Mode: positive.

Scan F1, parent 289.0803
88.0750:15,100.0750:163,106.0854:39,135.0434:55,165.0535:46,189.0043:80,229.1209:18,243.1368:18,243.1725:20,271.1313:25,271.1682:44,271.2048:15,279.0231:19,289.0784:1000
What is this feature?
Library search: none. Formula candidates: C14H13N2O5+ 0.27. Small ions: 106.0854 C4H12NO2+, 100.0750 C5H10NO+, 88.0750 C4H10NO+. Eluted at 7.7 min.

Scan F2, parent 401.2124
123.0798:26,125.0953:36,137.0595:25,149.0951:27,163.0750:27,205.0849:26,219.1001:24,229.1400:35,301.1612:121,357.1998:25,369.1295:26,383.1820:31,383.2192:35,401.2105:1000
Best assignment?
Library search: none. Formula candidates: C24H33O3S+ 0.13. Small ions: 149.0951 C10H13O+, 137.0595 C8H9O2+, 125.0953 C8H13O+, 123.0798 C8H11O+. Eluted at 7.7 min.

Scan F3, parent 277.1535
121.1006:104 [C9H13+],135.1162:90 [C10H15+],149.0226:864 [C8H5O3+],175.0747:184 [C11H11O2+],203.0690:118 [C12H11O3+ loss of C3H10N2],217.1216:76 [C14H17O2+ loss of CH4N2O],217.1576:100,219.1120:1000 [C12H15N2O2+ loss of C3H6O],231.1734:82,235.1683:72,249.0909:87,259.1297:84,259.1681:216,259.2042:94
What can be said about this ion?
Tentative composition C15H21N2O3+. Eluted at 8.1 min.

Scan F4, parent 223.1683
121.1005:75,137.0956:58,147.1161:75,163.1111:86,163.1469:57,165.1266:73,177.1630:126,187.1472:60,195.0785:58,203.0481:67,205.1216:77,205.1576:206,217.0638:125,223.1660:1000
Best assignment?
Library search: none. No formula scored well. Losses from the precursor: H2O to 205.1576, 2 H2O to 187.1472, CH2O2 to 177.1630, C2H4O2 to 163.1469. Small ions: 165.1266 C11H17O+, 163.1469 C12H19+, 163.1111 C11H15O+, 147.1161 C11H15+, 137.0956 C9H13O+, 121.1005 C9H13+. Eluted at 8.2 min.

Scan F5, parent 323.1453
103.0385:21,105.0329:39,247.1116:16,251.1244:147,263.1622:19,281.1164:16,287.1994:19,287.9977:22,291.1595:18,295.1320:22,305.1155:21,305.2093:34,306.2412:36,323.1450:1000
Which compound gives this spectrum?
Tentative composition C15H24NaO6+. Eluted at 8.3 min.

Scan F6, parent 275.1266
105.0331:205 [C7H5O+],147.1167:79 [C11H15+],149.0953:70 [C10H13O+],155.0699:273 [C8H11O3+],215.1059:1000 [C14H15O2+ loss of C2H4O2],215.1418:82,229.1573:87,229.1931:65,243.1008:228 [C15H15O3+ loss of CH4O],247.1154:82,257.1164:117 [C16H17O3+ loss of H2O],257.1530:204,257.1893:205,275.1274:530 [C16H19O4+ (precursor)]
Identity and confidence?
Ion C16H19O4+, likely [M+H]+ of C16H18O4; structure open. Eluted at 8.4 min.

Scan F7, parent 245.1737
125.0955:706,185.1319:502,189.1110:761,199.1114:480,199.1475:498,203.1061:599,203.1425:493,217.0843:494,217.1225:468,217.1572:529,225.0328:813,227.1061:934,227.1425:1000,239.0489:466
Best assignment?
Tentative composition C13H25O4+. This ion alone may not settle the call. Eluted at 8.4 min.

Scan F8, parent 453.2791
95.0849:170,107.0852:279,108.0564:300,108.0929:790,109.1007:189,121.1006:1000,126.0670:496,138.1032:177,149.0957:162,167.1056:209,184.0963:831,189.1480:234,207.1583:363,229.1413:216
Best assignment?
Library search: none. Formula candidates: C20H41N2O9+ 0.32. Small ions: 149.0957 C10H13O+, 121.1006 C9H13+, 109.1007 C8H13+, 107.0852 C8H11+, 95.0849 C7H11+. Eluted at 8.8 min.

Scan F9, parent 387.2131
95.0856:21 [C7H11+],107.0854:17 [C8H11+],109.1010:21 [C8H13+],111.0803:16 [C7H11O+],121.1008:15 [C9H13+],125.0960:16 [C8H13O+],133.1013:14 [C10H13+],147.1169:14 [C11H15+],151.0755:16 [C9H11O2+],259.0568:25 [C12H12NaO5+],331.1298:28,369.2040:19,369.2420:24,387.2143:1000 [C21H32NaO5+ (precursor)]
Best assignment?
Ion C21H32NaO5+, likely [M+Na]+ of C21H32O5; structure open. Eluted at 8.9 min.
Chance of each structure for C21H32O5 [M+Na]+: 10% COC(=O)C1(C)CCCC2(C)C3CC4OOC3(C=C4C(C)(C)O)CCC12; 90% none of these

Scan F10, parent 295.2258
109.0982:73,113.0931:53,121.0980:54,133.0979:47,135.1138:47,137.0930:58,147.1160:53 [C11H15+],161.1293:54,231.2098:48 [C17H27+ loss of CH2O2 + H2O],249.2207:103 [C17H29O+ loss of CH2O2],259.2045:94 [C18H27O+ loss of 2 H2O],263.1629:50,277.2150:567 [C18H29O2+ loss of H2O],295.2258:1000 [C18H31O3+ (precursor)]
Identity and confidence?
Ion C18H31O3+, likely [M+H]+ of C18H30O3; structure open. A better scan would help confirm this. Eluted at 9.0 min.

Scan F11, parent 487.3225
107.0844:8 [C8H11+],109.1003:5 [C8H13+],133.0999:5 [C10H13+],229.1403:5 [C10H22NaO4+],479.9938:7,487.3232:1000 [C24H48NaO8+ (precursor)]
What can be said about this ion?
Tentative composition C24H48NaO8+. This ion alone may not settle the call. Eluted at 9.2 min.

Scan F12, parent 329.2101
107.0851:55 [C8H11+],149.0957:44 [C10H13O+],193.1218:123 [C12H17O2+],207.1011:80 [C12H15O3+],217.1220:48 [C14H17O2+],231.1375:94 [C15H19O2+ loss of C6H10O],259.1682:41 [C17H23O2+ loss of C4H6O],271.1688:206 [C18H23O2+ loss of C3H6O],285.1844:41 [C19H25O2+ loss of C2H4O],287.1641:158,287.2002:470 [C19H27O2+ loss of C2H2O],301.2152:69 [C20H29O2+ loss of CO],311.1998:235 [C21H27O2+ loss of H2O],329.2104:1000 [C21H29O3+ (precursor)]
Which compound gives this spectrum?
Ion C21H29O3+, likely [M+H]+ of C21H28O3; structure open. Eluted at 9.3 min.
Chance of each structure for C21H28O3 [M+H]+: 29% CCCCCc1cc(O)c2c(c1)OC(C)(C)C1=C2CC(C)CC1=O; 5% CCCCCc1cc(O)c2c(c1)OC(C)(C)C1=C2C(=O)C(C)CC1; 3% CCCCCc1cc(O)c2c(c1)OC(C)(C)C1=C2CC(C)(C)C1=O; 63% none of these

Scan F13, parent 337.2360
81.0694:80 [C6H9+],95.0851:104 [C7H11+],107.0851:103 [C8H11+],109.1006:137 [C8H13+],121.1006:92 [C9H13+],123.1164:112 [C9H15+],135.1164:80 [C10H15+],139.0359:90,201.1629:119 [C15H21+],221.1523:74 [C14H21O2+],283.2047:252 [C20H27O+ loss of 3 H2O],301.2150:337 [C20H29O2+ loss of 2 H2O],319.2264:434,337.2346:1000 [C20H33O4+ (precursor)]
Identity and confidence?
Ion C20H33O4+, likely [M+H]+ of C20H32O4; structure open. Eluted at 9.4 min.

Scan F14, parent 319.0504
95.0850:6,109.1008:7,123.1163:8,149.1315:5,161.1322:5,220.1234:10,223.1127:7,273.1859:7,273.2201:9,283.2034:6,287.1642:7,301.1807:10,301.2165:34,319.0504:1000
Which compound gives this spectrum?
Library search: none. No formula scored well. Small ions: 109.1008 C8H13+, 95.0850 C7H11+. Eluted at 9.4 min.

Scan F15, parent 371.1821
81.0692:73 [C6H9+],95.0850:80 [C7H11+],97.1009:45 [C7H13+],109.1007:116 [C8H13+],111.0800:50 [C7H11O+],121.1006:58 [C9H13+],125.0956:80 [C8H13O+],133.0640:94 [C9H9O+],143.0695:74 [C7H11O3+],311.1994:47,339.1925:80,353.2100:74,353.2473:98,371.1808:1000 [C20H28NaO5+ (precursor)]
Identity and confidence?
Tentative composition C20H28NaO5+. A better scan would help confirm this. Eluted at 9.5 min.

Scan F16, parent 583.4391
59.0495:1000 [C3H7O+],83.0851:161 [C6H11+],95.0852:242 [C7H11+],101.0954:231 [C6H13O+],115.0745:172 [C6H11O2+],117.0904:727 [C6H13O2+],121.1007:203 [C9H13+],137.0577:180,179.1051:200 [C11H15O2+],207.0992:163,209.0775:152,229.1406:257,307.1500:174,565.2806:163
Identity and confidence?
Tentative composition C30H63O10+. Eluted at 9.6 min.
Chance of each structure for C30H62O10 [M+H]+: 11% Polidocanol, CCCCCCCCCCCCOCCOCCOCCOCCOCCOCCOCCOCCOCCO; 89% none of these

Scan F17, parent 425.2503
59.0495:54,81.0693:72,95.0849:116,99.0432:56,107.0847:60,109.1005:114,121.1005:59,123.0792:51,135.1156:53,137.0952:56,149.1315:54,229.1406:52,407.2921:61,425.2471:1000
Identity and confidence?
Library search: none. No formula scored well. Small ions: 149.1315 C11H17+, 137.0952 C9H13O+, 121.1005 C9H13+, 109.1005 C8H13+, 107.0847 C8H11+, 99.0432 C5H7O2+, 95.0849 C7H11+, 81.0693 C6H9+. Eluted at 9.7 min.

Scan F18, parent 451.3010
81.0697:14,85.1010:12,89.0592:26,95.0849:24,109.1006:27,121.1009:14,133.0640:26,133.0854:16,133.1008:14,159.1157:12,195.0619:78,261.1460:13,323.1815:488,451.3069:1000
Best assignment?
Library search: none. No formula scored well. Small ions: 109.1006 C8H13+, 89.0592 C4H9O2+. Eluted at 10.0 min.

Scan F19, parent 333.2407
95.0849:39 [C7H11+],123.1164:55 [C9H15+],127.0748:45 [C7H11O2+],149.1317:52 [C11H17+],155.0699:36 [C8H11O3+],157.0852:51 [C8H13O3+],177.1630:52 [C13H21+],201.1631:76 [C15H21+],205.1577:36 [C14H21O+],223.1318:69 [C13H19O3+],283.2044:42 [C20H27O+ loss of CH6O2],301.2137:80,315.2293:157,333.2395:1000 [C21H33O3+ (precursor)]
What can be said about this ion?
Ion formula C21H33O3+; adduct and structure open. Class: Prenol lipids. Eluted at 10.0 min.

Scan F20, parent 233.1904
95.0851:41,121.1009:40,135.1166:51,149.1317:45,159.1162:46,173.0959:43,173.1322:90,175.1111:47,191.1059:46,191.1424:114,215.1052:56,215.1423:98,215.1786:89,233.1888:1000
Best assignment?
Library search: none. No formula scored well. Losses from the precursor: H2O to 215.1786, C3H6 to 191.1424. Small ions: 173.1322 C13H17+, 159.1162 C12H15+, 149.1317 C11H17+, 135.1166 C10H15+, 121.1009 C9H13+, 95.0851 C7H11+. Eluted at 10.3 min.

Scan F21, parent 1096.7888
83.0329:48,85.1008:180 [C6H13+],87.0436:259 [C4H7O2+],89.0592:1000 [C4H9O2+],102.0830:46,111.1173:49 [C8H15+],115.0745:53 [C6H11O2+],117.0905:158 [C6H13O2+],133.0854:755 [C6H13O3+],161.9991:50,177.1119:188 [C8H17O4+],268.9071:48,308.2480:47,1047.8578:52
What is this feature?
Tentatively CCCCCCCCCCCCCCCCOCCOCCOCCOCCOCCOCCOCCOCCOCCOCCOCCOCCOCCOCCOCCOCCOCCOCCOCCO or a related isomer (C54H110O20, [M+NH4]+). Eluted at 11.0 min.
Chance of each structure for C54H110O20 [M+NH4]+: 36% CCCCCCCCCCCCCCCCOCCOCCOCCOCCOCCOCCOCCOCCOCCOCCOCCOCCOCCOCCOCCOCCOCCOCCOCCO; 64% none of these

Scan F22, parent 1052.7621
83.0851:55 [C6H11+],85.1006:204 [C6H13+],87.0435:233 [C4H7O2+],89.0592:1000 [C4H9O2+],107.0694:51 [C4H11O3+],111.1158:50 [C8H15+],115.0744:52 [C6H11O2+],117.0903:132 [C6H13O2+],130.0852:47,131.0687:66 [C6H11O3+],133.0854:841 [C6H13O3+],177.1117:208 [C8H17O4+],305.2351:49,605.1846:52
Which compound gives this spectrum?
Tentatively CCCCCCCCCCCCCCCCOCCOCCOCCOCCOCCOCCOCCOCCOCCOCCOCCOCCOCCOCCOCCOCCOCCOCCO or a related isomer (C52H106O19, [M+NH4]+). Eluted at 11.0 min.
Chance of each structure for C52H106O19 [M+NH4]+: 66% CCCCCCCCCCCCCCCCOCCOCCOCCOCCOCCOCCOCCOCCOCCOCCOCCOCCOCCOCCOCCOCCOCCOCCO; 34% none of these

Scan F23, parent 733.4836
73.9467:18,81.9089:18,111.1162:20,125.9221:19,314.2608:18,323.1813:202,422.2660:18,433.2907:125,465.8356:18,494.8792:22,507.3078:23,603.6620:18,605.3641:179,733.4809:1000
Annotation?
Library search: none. Formula candidates: C46H69O5S+ 0.10. Small ions: 111.1162 C8H15+. Eluted at 11.2 min.

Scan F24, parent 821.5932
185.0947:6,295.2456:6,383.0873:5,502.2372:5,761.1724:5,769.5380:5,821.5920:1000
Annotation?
Ion formula C42H86NaO13+; adduct and structure open. This ion alone may not settle the call. Eluted at 11.5 min.

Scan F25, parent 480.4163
71.0856:114 [C5H11+],98.9834:1000 [H4O4P+],116.9943:116,126.1482:46,133.0855:49,140.0096:69,220.0387:43,220.7550:39,239.1480:65,251.0419:41,367.3341:295,381.7179:42,381.7650:47,411.6505:41
Which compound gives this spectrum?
Tentative composition C26H59NO4P+. Eluted at 12.0 min.

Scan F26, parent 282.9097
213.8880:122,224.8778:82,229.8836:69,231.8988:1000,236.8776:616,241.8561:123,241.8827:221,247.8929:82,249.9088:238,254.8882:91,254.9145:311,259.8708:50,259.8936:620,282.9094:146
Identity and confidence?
Reads as inorganic or metal-containing ion. Eluted at 14.0 min.

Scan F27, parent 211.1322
123.0795:390 [C8H11O+ loss of C4H8O2],137.0592:990 [C8H9O2+ loss of C4H10O],151.0750:716 [C9H11O2+ loss of C3H8O],151.1109:410 [C10H15O+ loss of C2H4O2],165.0898:740 [C10H13O2+ loss of C2H6O],169.0849:336 [C9H13O3+ loss of C3H6],169.1215:291 [C10H17O2+ loss of C2H2O],179.0693:370,183.0802:309,193.0845:713,193.1215:757 [C12H17O2+ loss of H2O],200.9182:1000,208.9439:296,211.1304:999 [C12H19O3+ (precursor)]
Identity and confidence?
Ion C12H19O3+, likely [M+H]+ of C12H18O3; structure open. Eluted at 15.0 min.

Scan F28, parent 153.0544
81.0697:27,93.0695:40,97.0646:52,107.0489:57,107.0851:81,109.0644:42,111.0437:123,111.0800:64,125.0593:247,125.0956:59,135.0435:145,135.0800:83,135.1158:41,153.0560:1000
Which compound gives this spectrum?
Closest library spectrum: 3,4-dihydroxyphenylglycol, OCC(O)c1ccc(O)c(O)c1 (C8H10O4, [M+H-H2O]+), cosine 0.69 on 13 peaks; too weak to name it. Formula candidates: C8H9O3+ 0.80. Under C8H9O3+: fragments: 135.0435 C8H7O2+, 125.0593 C7H9O2+, 111.0437 C6H7O2+, 109.0644 C7H9O+, 107.0489 C7H7O+, 97.0646 C6H9O+, 81.0697 C6H9+. Losses from the precursor: H2O to 135.0435, CO to 125.0593, C2H2O to 111.0437, CH2O2 to 107.0489. Eluted at 15.8 min.

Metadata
Source given for the study: environmental samples
MS platform: LTQ Orbitrap Elite
Study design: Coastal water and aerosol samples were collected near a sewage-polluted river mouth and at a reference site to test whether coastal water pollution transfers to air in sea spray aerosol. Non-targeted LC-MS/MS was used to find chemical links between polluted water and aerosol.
This injection: material: sea spray aerosol on filter
Dataset: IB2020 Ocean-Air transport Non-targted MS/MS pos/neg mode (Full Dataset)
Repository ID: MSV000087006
